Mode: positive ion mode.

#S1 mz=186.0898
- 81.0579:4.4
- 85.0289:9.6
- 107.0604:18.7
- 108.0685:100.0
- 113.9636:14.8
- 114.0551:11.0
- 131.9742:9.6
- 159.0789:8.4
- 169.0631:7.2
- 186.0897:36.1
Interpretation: No formula scored well. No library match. Observed at 2.3 min.

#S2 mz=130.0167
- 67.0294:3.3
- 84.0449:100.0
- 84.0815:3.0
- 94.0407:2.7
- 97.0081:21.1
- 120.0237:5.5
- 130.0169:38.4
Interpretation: Likely formula C4H4ClN3 ([M+H]+, ion C4H5ClN3+). Much of the strong signal is not assigned to this ion. Observed at 2.3 min.

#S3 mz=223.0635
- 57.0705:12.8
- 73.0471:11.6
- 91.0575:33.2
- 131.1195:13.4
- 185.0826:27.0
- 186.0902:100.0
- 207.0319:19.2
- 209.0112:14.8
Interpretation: Reads as siloxane background ion. This scan alone may not settle the call. Observed at 2.4 min.

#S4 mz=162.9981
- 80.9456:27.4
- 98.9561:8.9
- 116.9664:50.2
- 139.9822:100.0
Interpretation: Reads as inorganic or metal-containing ion. Observed at 2.4 min.

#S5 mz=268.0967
- 56.9770:3.2
- 176.0495:2.9
- 184.1121:7.7 C13H14N+ (C3O3 lost)
- 207.9182:3.5
- 212.1073:23.0 C14H14NO+ (C2O2 lost)
- 268.0967:100.0 C16H14NO3+ (precursor)
Interpretation: The ion is C16H14NO3+. Observed at 2.4 min.
Chance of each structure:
Coumarin 343, O=C(O)c1cc2cc3c4c(c2oc1=O)CCCN4CCC3 as [M+H-H2O]+, p=30%
1-(4-methoxyphenyl)-4-phenylazetidine-2,3-dione, COc1ccc(N2C(=O)C(=O)C2c2ccccc2)cc1 as [M+H]+, p=4%
other, p=66%

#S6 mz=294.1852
- 58.0659:56.9 C3H8N+ dimethyliminium
- 84.0814:25.3 C5H10N+
- 153.0698:6.9 C12H9+ (C8H15NO lost)
- 191.0861:15.0 C15H11+ (C5H13NO lost)
- 205.1014:18.1 C16H13+ (C4H11NO lost)
- 215.0858:10.6
- 216.0932:49.8 C17H12+•
- 231.1167:56.3 C18H15+ (C2H9NO lost)
- 276.1744:100.0 C20H22N+ (H2O lost)
- 294.1849:7.3 C20H24NO+ (precursor)
Interpretation: Likely E-10-Hydroxyamitriptyline, CN(C)CCC=C1c2ccccc2CC(O)c2ccccc21 (C20H23NO, [M+H]+). Class: Dibenzocycloheptenes. Observed at 2.4 min.
Chance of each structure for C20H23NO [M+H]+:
E-10-Hydroxyamitriptyline, CN(C)CCC=C1c2ccccc2CC(O)c2ccccc21, p=71%
CN(C)CCCC1(O)c2ccccc2C=Cc2ccccc21, p=5%
other, p=24%

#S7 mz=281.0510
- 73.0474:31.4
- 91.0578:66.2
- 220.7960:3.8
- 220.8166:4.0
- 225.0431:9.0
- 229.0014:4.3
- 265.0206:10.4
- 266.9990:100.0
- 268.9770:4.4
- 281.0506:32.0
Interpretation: Reads as siloxane background ion. Observed at 2.6 min.

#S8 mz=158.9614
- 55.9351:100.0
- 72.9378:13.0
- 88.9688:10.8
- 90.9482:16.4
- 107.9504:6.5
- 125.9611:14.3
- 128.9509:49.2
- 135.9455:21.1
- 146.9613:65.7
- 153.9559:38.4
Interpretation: Reads as inorganic or metal-containing ion. Observed at 2.6 min.

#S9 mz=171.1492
- 55.0549:11.7 C4H7+ (C5H12N2O lost)
- 72.0450:95.3 C3H6NO+ (C6H13N lost)
- 72.0812:2.0
- 83.0861:27.5 C6H11+ (C3H8N2O lost)
- 89.0714:100.0 C3H9N2O+ (C6H10 lost)
- 100.1123:17.3 C6H14N+ (C3H5NO lost)
- 142.1465:2.3
- 171.1493:92.6 C9H19N2O+ (precursor)
Interpretation: Likely formula C9H18N2O ([M+H]+, ion C9H19N2O+). Observed at 2.8 min.
Chance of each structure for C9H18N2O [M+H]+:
3-Cyclohexyl-1,1-dimethylurea, CN(C)C(=O)NC1CCCCC1, p=28%
other, p=72%

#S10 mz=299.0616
- 61.9422:6.7
- 65.0836:5.8
- 73.0007:6.9
- 241.0450:6.2
- 281.0506:8.7
- 283.0309:16.8 C11H12N2O3PS+ (CH4 lost)
- 285.0276:9.7
- 299.0619:100.0 C12H16N2O3PS+ (precursor)
Interpretation: Best ion formula, uncertain: C12H16N2O3PS+. This scan alone may not settle the call. Observed at 2.8 min.
Chance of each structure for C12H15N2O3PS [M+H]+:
Quinalphos, CCOP(=S)(OCC)Oc1cnc2ccccc2n1, p=30%
other, p=70%

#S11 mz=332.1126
- 162.0910:14.8 C10H12NO+ (C7H6O5 lost)
- 170.0809:12.3 C8H12NO3+ (C9H6O3 lost)
- 194.1176:32.0
- 201.1153:40.4 C13H15NO+•
- 228.1013:13.8
- 244.0975:16.3 C14H14NO3+ (C3H4O3 lost)
- 272.0922:40.4 C15H14NO4+ (C2H4O2 lost)
- 273.0988:15.2
- 290.1022:38.8 C15H16NO5+ (C2H2O lost)
- 332.1122:100.0 C17H18NO6+ (precursor)
Interpretation: Best ion formula, uncertain: C17H18NO6+. Observed at 2.8 min.

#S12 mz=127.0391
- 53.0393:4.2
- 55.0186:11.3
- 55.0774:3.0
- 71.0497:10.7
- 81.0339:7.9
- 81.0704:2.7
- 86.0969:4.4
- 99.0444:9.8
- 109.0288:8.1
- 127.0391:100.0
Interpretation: Precursor loses H2O to 109.0288, CO to 99.0444, CH2O2 to 81.0339, C2H2O3 to 53.0393. Low-mass fragments fit 109.0288 C6H5O2+, 99.0444 C5H7O2+, 81.0339 C5H5O+, 71.0497 C4H7O+. No formula scored well. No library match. Observed at 2.9 min.

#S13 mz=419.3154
- 57.0705:51.1 C4H9+
- 71.0861:100.0 C5H11+
- 85.1018:45.0 C6H13+
- 149.0234:99.7 C8H5O3+
- 218.8160:14.9
- 218.8514:5.1
- 219.1443:5.6
- 219.1642:15.0
- 219.1856:7.4
- 303.3264:8.9
Interpretation: Likely formula C26H42O4 ([M+H]+, ion C26H43O4+). Class: Benzene and substituted derivatives. Observed at 2.9 min.
Chance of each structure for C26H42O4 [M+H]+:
Diisononyl phthalate, CC(C)CCCCCCOC(=O)c1ccccc1C(=O)OCCCCCCC(C)C, p=30%
Bis(3,5,5-trimethylhexyl) phthalate, CC(CCOC(=O)c1ccccc1C(=O)OCCC(C)CC(C)(C)C)CC(C)(C)C, p=5%
bis(2,4-dimethylheptyl) benzene-1,2-dicarboxylate, CCCC(C)CC(C)COC(=O)c1ccccc1C(=O)OCC(C)CC(C)CCC, p=3%
other, p=62%

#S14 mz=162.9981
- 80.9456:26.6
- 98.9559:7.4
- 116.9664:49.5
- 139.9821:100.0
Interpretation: Reads as inorganic or metal-containing ion. Observed at 2.9 min.

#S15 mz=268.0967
- 97.0947:1.5
- 184.1121:7.1 C13H14N+ (C3O3 lost)
- 212.1068:22.6 C14H14NO+ (C2O2 lost)
- 219.1108:1.4
- 221.0066:3.8
- 221.0360:2.9
- 240.1012:1.7
- 268.0968:100.0 C16H14NO3+ (precursor)
Interpretation: The ion is C16H14NO3+. Class: Coumarins and derivatives. Observed at 3.0 min.
Chance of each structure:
Coumarin 343, O=C(O)c1cc2cc3c4c(c2oc1=O)CCCN4CCC3 as [M+H-H2O]+, p=30%
Cc1cc(=O)oc2c1c(=O)n1c3c(cccc23)CCC1 as [M+H]+, p=4%
other, p=66%

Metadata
Mass spectrometer: Q Exactive HF
Run type: pooled QC
Method: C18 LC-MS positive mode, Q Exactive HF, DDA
Study: Botrytis-Bacillus - Interaction
